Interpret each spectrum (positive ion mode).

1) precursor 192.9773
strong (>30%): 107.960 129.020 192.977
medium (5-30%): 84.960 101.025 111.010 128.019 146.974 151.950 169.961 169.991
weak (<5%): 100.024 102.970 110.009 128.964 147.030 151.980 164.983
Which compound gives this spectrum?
Likely calcium adduct ion: CaC3H4N3O3Na+. A better scan would help confirm this. RT = 33 s

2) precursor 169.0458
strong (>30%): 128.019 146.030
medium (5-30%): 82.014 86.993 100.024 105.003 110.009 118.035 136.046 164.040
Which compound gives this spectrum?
Likely magnesium adduct ion: MgC5H9N2O3+. RT = 34 s

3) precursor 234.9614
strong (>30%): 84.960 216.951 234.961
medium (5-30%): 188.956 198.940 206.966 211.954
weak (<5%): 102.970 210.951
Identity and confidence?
Likely inorganic or metal-containing ion. RT = 34 s

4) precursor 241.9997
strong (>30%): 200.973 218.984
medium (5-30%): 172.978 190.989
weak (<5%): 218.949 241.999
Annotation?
Likely inorganic or metal-containing ion. RT = 35 s

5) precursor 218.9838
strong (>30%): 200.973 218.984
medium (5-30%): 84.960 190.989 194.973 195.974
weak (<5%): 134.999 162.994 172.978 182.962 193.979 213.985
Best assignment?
Likely inorganic or metal-containing ion. RT = 35 s

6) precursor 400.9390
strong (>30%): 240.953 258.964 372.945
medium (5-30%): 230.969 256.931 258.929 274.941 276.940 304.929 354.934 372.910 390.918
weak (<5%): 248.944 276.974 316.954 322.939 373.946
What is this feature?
Likely inorganic or metal-containing ion. RT = 35 s

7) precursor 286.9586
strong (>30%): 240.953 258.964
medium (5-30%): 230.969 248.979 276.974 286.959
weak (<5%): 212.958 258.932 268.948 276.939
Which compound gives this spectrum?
Likely inorganic or metal-containing ion. RT = 35 s

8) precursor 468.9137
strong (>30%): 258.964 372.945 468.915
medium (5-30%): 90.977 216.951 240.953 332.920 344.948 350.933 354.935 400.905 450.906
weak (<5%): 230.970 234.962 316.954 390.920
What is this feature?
Likely inorganic or metal-containing ion. RT = 36 s

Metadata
Source given for the study: Ocean Environmental Samples
Mass spectrometer: Q Exactive
Sample: method: Q Exactive
Dataset: 220420 EcoHABMBARI0421 EnvMetabOrbi
